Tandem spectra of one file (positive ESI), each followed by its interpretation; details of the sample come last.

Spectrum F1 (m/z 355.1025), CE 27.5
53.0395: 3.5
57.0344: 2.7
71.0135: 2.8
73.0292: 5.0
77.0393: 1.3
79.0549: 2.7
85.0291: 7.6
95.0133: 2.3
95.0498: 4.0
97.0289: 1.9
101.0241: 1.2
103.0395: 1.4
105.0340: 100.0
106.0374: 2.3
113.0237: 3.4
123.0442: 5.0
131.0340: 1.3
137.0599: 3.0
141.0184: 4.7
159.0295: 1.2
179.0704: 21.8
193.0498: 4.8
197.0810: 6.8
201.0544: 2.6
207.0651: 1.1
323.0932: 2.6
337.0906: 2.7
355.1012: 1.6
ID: [M+H-H2O]+ of C16H20O10; a weak lead is O=C(OCC(O)COC1OC(C(=O)O)C(O)C(O)C1O)c1ccccc1 or something close to it. Class: Organooxygen compounds.
Ranked candidates for C16H20O10 [M+H-H2O]+: O=C(OCC(O)COC1OC(C(=O)O)C(O)C(O)C1O)c1ccccc1, p=0.61 | O=C(OCC(CO)OC1OC(C(=O)O)C(O)C(O)C1O)c1ccccc1 (in silico), p=0.04 | not listed, p=0.35
Peaks: 73.0292 = C3H5O2+ | 85.0291 = C4H5O2+ | 95.0498 = C6H7O+ | 105.0340 = C7H5O+ | 123.0442 = C7H7O2+ | 141.0184 = C6H5O4+ | 179.0704 = C10H11O3+ loss of C6H8O6 | 193.0498 = C10H9O4+ loss of C6H10O5 | 197.0810 = C10H13O4+ loss of C6H6O5 | 355.1012 = C16H19O9+ precursor

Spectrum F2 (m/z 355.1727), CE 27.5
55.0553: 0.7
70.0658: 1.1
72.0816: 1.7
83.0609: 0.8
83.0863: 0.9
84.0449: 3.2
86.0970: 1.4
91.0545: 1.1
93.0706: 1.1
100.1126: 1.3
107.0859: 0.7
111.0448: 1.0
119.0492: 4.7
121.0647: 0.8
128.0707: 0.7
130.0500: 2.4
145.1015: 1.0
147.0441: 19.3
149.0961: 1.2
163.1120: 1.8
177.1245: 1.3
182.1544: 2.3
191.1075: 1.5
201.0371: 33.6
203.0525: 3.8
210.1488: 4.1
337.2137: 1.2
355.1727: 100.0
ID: Tentative composition C16H28NaO7+. This spectrum alone may not be enough to confirm it.
Peaks: 119.0492 = C8H7O+ | 147.0441 = C9H7O2+ | 163.1120 = C11H15O+ loss of C5H13NaO6 | 191.1075 = C12H15O2+ loss of C4H13NaO5 | 201.0371 = C6H10NaO6+ loss of C10H18O | 203.0525 = C6H12NaO6+ loss of C10H16O | 355.1727 = C16H28NaO7+ precursor

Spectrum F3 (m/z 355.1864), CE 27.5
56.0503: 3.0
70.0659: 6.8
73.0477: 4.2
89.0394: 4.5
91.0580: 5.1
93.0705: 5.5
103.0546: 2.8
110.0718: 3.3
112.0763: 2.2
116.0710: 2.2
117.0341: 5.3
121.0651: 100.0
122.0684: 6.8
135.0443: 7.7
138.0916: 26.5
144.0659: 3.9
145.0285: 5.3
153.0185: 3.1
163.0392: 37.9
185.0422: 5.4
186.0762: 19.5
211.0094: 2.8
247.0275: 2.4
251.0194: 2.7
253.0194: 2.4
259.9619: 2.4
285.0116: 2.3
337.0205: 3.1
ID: Tentative composition C17H27N2O6+. This spectrum alone may not be enough to confirm it.
Ranked candidates for C17H26N2O6 [M+H]+: CC(C)CC1C(=O)N2CCCC2C2(O)OC(C(=O)O)(C(C)C)C(=O)N12, p=0.30 | not listed, p=0.70
Peaks: 70.0659 = C4H8N+ | 89.0394 = C7H5+ | 93.0705 = C7H9+ | 117.0341 = C8H5O+ | 121.0651 = C8H9O+ | 135.0443 = C8H7O2+ | 138.0916 = C8H12NO+ | 145.0285 = C9H5O2+ | 163.0392 = C9H7O3+ loss of C8H20N2O3 | 186.0762 = C8H12NO4+ loss of C9H15NO2

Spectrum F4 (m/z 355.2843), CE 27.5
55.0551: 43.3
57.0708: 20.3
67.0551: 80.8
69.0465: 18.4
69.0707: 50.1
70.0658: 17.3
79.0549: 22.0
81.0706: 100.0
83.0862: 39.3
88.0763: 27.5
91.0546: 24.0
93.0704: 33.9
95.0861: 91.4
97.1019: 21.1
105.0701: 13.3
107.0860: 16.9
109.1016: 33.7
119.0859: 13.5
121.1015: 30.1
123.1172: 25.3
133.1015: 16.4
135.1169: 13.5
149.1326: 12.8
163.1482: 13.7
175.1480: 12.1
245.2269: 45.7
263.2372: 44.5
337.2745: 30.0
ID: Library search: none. No formula scored well. Mass differences fit H2O to 337.2745. By mass alone: 163.1482 C12H19+, 149.1326 C11H17+, 135.1169 C10H15+, 133.1015 C10H13+, 123.1172 C9H15+, 121.1015 C9H13+, 119.0859 C9H11+, 109.1016 C8H13+, 107.0860 C8H11+, 105.0701 C8H9+, 95.0861 C7H11+, 93.0704 C7H9+, 91.0546 C7H7+, 88.0763 C4H10NO+, 83.0862 C6H11+. Commonly read as 91.0546 (benzyl or tropylium), though other structures fit.

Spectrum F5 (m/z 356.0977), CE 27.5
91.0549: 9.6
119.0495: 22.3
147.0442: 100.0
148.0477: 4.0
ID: C15H18NO9+; most likely C15H14O9 as [M+NH4]+. No structure assigned.
Ranked candidates for C15H14O9 [M+NH4]+: 2-O-acetyl-trans-coutaric acid, CC(=O)OC(C(=O)O)C(OC(=O)C=Cc1ccc(O)cc1)C(=O)O, p=0.10 | O=C(O)CC(C(=O)O)C(OC(=O)C=Cc1ccc(O)cc1)C(=O)O, p=0.09 | O=C(O)CC(CC(=O)O)(OC(=O)C=Cc1ccc(O)cc1)C(=O)O (in silico), p=0.05 | not listed, p=0.76
Peaks: 91.0549 = C7H7+ | 119.0495 = C8H7O+ | 147.0442 = C9H7O2+

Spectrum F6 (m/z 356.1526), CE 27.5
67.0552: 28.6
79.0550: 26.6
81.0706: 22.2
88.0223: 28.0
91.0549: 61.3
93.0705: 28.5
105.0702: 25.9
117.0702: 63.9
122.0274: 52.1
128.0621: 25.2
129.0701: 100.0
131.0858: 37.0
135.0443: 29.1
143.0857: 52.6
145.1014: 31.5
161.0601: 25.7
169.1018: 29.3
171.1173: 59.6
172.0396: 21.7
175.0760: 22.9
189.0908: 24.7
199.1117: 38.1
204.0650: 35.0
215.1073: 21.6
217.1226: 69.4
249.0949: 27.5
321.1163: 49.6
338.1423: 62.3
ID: C17H26NO5S+; most likely C17H25NO5S as [M+H]+. No structure assigned.
Peaks: 67.0552 = C5H7+ | 79.0550 = C6H7+ | 81.0706 = C6H9+ | 88.0223 = C3H6NS+ | 91.0549 = C7H7+ | 93.0705 = C7H9+ | 105.0702 = C8H9+ | 117.0702 = C9H9+ | 122.0274 = C3H8NO2S+ | 128.0621 = C10H8+• | 129.0701 = C10H9+ | 131.0858 = C10H11+ | 135.0443 = C8H7O2+ | 143.0857 = C11H11+ | 145.1014 = C11H13+ | 161.0601 = C10H9O2+ loss of C7H17NO3S | 169.1018 = C13H13+ loss of C4H13NO5S | 171.1173 = C13H15+ loss of C4H11NO5S | 172.0396 = C10H6NO2+ loss of C7H20O3S | 175.0760 = C11H11O2+ loss of C6H15NO3S | 189.0908 = C12H13O2+ loss of C5H13NO3S | 199.1117 = C14H15O+ loss of C3H11NO4S | 204.0650 = C11H10NO3+ loss of C6H16O2S | 215.1073 = C14H15O2+ loss of C3H11NO3S | 217.1226 = C14H17O2+ loss of C3H9NO3S | 249.0949 = C14H17O2S+ loss of C3H9NO3 | 321.1163 = C17H21O4S+ loss of H2O + NH3 | 338.1423 = C17H24NO4S+ loss of H2O

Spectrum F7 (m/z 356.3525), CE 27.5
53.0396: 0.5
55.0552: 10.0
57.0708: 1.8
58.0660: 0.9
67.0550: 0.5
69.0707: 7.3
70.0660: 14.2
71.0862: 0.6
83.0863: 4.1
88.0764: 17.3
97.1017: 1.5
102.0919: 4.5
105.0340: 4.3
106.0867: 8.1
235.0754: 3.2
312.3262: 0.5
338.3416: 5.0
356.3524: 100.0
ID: Likely n-oleyldiethanolamine, CCCCCCCCC=CCCCCCCCCN(CCO)CCO or a close isomer (C22H45NO2, [M+H]+).
Ranked candidates for C22H45NO2 [M+H]+: n-oleyldiethanolamine, CCCCCCCCC=CCCCCCCCCN(CCO)CCO, p=0.71 | not listed, p=0.29
Peaks: 55.0552 = C4H7+ | 57.0708 = C4H9+ | 58.0660 = C3H8N+ | 69.0707 = C5H9+ | 70.0660 = C4H8N+ | 83.0863 = C6H11+ | 88.0764 = C4H10NO+ | 97.1017 = C7H13+ | 102.0919 = C5H12NO+ | 106.0867 = C4H12NO2+ | 338.3416 = C22H44NO+ loss of H2O | 356.3524 = C22H46NO2+ precursor

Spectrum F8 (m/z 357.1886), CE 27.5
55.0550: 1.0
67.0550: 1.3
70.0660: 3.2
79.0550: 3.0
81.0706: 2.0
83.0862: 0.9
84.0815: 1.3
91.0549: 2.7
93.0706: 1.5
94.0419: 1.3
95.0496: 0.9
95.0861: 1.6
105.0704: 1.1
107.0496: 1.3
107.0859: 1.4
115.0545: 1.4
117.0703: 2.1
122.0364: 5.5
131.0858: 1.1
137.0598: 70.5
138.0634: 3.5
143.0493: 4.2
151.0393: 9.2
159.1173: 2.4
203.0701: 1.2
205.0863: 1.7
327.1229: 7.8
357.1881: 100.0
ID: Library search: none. Candidate ion formulas, none certain: C16H30NaO7+ (62% of fragment height). By mass alone: 137.0598 C8H9O2+.

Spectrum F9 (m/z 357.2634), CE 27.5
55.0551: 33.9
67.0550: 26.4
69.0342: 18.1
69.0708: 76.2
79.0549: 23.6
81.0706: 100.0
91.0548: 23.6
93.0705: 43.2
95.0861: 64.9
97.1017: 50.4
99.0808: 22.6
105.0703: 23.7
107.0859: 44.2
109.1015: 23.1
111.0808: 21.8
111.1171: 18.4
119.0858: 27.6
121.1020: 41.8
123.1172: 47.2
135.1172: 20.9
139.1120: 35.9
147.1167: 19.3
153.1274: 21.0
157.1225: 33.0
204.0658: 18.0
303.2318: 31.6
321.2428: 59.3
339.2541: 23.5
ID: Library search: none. No formula scored well. Mass differences fit H2O to 339.2541, 2 H2O to 321.2428, 3 H2O to 303.2318. By mass alone: 157.1225 C9H17O2+, 153.1274 C10H17O+, 147.1167 C11H15+, 139.1120 C9H15O+, 135.1172 C10H15+, 123.1172 C9H15+, 119.0858 C9H11+, 111.1171 C8H15+, 111.0808 C7H11O+, 109.1015 C8H13+, 107.0859 C8H11+, 105.0703 C8H9+, 99.0808 C6H11O+, 97.1017 C7H13+, 95.0861 C7H11+, 91.0548 C7H7+. Commonly read as 91.0548 (benzyl or tropylium), though other structures fit.

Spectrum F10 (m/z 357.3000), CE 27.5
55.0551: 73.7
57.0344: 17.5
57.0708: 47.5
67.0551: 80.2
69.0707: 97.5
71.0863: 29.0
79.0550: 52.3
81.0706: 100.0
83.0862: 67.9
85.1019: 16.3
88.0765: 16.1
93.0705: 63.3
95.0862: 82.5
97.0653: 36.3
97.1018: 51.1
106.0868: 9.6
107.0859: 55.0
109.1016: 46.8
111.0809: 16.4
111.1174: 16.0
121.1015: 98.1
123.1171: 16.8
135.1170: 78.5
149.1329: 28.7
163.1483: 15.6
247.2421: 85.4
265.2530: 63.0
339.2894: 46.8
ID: A weak lead: MG 18:1, C21H40O4, [M+H]+.
Peaks: 55.0551 = C4H7+ | 57.0344 = C3H5O+ | 57.0708 = C4H9+ | 67.0551 = C5H7+ | 69.0707 = C5H9+ | 71.0863 = C5H11+ | 79.0550 = C6H7+ | 81.0706 = C6H9+ | 83.0862 = C6H11+ | 85.1019 = C6H13+ | 93.0705 = C7H9+ | 95.0862 = C7H11+ | 97.0653 = C6H9O+ | 97.1018 = C7H13+ | 107.0859 = C8H11+ | 109.1016 = C8H13+ | 111.0809 = C7H11O+ | 111.1174 = C8H15+ | 121.1015 = C9H13+ | 123.1171 = C9H15+ | 135.1170 = C10H15+ | 149.1329 = C11H17+ | 163.1483 = C12H19+ loss of C9H22O4 | 247.2421 = C18H31+ loss of C3H10O4 | 265.2530 = C18H33O+ loss of C3H8O3 | 339.2894 = C21H39O3+ loss of H2O

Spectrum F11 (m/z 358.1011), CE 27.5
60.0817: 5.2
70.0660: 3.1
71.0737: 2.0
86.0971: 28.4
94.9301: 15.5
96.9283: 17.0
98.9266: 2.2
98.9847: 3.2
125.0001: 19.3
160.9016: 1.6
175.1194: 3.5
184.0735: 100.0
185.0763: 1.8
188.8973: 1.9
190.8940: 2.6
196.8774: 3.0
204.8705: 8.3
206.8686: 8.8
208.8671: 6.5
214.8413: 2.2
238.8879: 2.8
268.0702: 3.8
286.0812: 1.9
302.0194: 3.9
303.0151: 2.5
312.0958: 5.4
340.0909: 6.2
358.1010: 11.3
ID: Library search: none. Candidate ion formulas, none certain: C15H17N3NaO6+ (39% of fragment height).

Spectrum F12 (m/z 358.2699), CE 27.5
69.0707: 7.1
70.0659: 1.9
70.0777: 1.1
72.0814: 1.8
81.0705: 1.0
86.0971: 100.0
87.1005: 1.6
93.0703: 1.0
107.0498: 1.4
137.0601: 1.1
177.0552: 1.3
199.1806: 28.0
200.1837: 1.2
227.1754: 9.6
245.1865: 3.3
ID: C18H36N3O4+; most likely C18H35N3O4 as [M+H]+. No structure assigned.
Ranked candidates for C18H35N3O4 [M+H]+: Leu-leu-leu, CC(C)CC(N)C(=O)NC(CC(C)C)C(=O)NC(CC(C)C)C(=O)O, p=0.15 | Ile-Ile-Ile, CCC(C)C(N)C(=O)NC(C(=O)NC(C(=O)O)C(C)CC)C(C)CC, p=0.04 | not listed, p=0.81
Peaks: 69.0707 = C5H9+ | 86.0971 = C5H12N+ | 199.1806 = C11H23N2O+ loss of C7H13NO3 | 227.1754 = C12H23N2O2+ loss of C6H13NO2

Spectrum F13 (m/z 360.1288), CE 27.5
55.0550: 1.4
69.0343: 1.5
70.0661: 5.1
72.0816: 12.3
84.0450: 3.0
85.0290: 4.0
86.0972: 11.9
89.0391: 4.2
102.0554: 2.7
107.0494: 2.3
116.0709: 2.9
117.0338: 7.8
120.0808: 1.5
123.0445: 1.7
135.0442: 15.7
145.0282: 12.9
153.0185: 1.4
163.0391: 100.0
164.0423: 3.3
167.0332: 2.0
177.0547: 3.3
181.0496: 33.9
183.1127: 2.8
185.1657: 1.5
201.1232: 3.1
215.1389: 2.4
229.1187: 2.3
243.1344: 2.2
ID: Likely Glucocaffeic acid, O=C(O)C=Cc1ccc(OC2OC(CO)C(O)C(O)C2O)c(O)c1 or a close isomer (C15H18O9, [M+NH4]+).
Ranked candidates for C15H18O9 [M+NH4]+: Glucocaffeic acid, O=C(O)C=Cc1ccc(OC2OC(CO)C(O)C(O)C2O)c(O)c1, p=0.22 | Caffeic acid 3-glucoside, O=C(O)C=Cc1ccc(O)c(OC2OC(CO)C(O)C(O)C2O)c1, p=0.21 | Caffeic acid hexoside, O=C(C=Cc1ccc(O)c(O)c1)OC1OC(CO)C(O)C(O)C1O, p=0.11 | not listed, p=0.46
Peaks: 85.0290 = C4H5O2+ | 89.0391 = C7H5+ | 117.0338 = C8H5O+ | 135.0442 = C8H7O2+ | 145.0282 = C9H5O2+ | 163.0391 = C9H7O3+ loss of C6H15NO6 | 181.0496 = C9H9O4+ loss of C6H13NO5

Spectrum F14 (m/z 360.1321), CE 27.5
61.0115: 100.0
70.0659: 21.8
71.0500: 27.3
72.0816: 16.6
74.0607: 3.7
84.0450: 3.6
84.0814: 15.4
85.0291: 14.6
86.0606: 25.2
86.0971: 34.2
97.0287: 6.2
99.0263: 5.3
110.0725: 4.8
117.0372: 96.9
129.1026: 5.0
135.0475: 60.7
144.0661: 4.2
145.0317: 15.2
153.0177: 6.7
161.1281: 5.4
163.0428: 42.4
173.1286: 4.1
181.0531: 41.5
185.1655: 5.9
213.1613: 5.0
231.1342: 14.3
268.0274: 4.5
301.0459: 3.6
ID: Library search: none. No formula scored well. By mass alone: 97.0287 C5H5O2+, 86.0971 C5H12N+, 86.0606 C4H8NO+, 84.0814 C5H10N+. Commonly read as 86.0971 (leucine or isoleucine immonium), 84.0814 (lysine or pipecolate immonium), though other structures fit.

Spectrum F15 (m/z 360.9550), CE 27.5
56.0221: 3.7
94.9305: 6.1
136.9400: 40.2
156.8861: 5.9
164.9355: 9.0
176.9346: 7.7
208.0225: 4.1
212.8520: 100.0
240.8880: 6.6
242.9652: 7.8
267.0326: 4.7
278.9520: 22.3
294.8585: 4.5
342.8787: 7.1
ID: Likely inorganic or metal-containing ion.

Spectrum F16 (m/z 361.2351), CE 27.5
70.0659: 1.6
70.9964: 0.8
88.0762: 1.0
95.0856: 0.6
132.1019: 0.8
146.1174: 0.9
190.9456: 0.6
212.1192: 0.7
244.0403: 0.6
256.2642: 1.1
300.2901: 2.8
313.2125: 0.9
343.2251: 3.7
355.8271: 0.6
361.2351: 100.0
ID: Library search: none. No formula scored well. Mass differences fit H2O to 343.2251. By mass alone: 146.1174 C7H16NO2+, 132.1019 C6H14NO2+, 95.0856 C7H11+, 88.0762 C4H10NO+.

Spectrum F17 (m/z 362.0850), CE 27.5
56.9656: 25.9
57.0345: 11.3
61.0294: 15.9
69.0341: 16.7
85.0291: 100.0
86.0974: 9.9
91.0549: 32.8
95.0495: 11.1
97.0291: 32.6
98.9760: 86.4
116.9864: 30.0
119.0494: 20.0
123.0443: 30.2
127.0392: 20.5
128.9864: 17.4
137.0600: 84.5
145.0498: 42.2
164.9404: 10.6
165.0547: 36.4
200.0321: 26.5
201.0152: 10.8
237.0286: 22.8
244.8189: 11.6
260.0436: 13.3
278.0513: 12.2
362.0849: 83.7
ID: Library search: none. No formula scored well. Mass differences fit C6H10O5 to 200.0321. By mass alone: 145.0498 C6H9O4+, 137.0600 C8H9O2+, 127.0392 C6H7O3+, 123.0443 C7H7O2+, 95.0495 C6H7O+.

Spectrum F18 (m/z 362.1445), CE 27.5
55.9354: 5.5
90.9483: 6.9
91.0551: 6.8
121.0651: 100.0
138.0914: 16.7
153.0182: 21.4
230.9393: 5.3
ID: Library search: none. Candidate ion formulas, none certain: C15H24NO9+ (65% of fragment height). If right, neutral C15H20O9, [M+NH4]+. Under C15H24NO9+: peaks explained: 153.0182 C7H5O4+, 121.0651 C8H9O+, 91.0551 C7H7+.

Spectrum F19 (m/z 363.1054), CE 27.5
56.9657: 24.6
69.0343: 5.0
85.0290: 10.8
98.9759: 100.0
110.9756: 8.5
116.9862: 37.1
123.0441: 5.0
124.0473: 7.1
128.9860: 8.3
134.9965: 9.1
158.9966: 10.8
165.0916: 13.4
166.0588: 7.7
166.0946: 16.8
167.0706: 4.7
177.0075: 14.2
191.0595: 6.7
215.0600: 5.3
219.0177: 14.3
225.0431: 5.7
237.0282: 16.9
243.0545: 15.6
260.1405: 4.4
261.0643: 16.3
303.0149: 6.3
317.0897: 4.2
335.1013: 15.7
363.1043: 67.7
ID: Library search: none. No formula scored well. By mass alone: 165.0916 C10H13O2+, 85.0290 C4H5O2+.

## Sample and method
Organism listed for the study: Persicaria chinensis
Instrument: Q Exactive
Data set: Reference metabolome of Persicaria chinensis, several tissues, redundant spectra removed
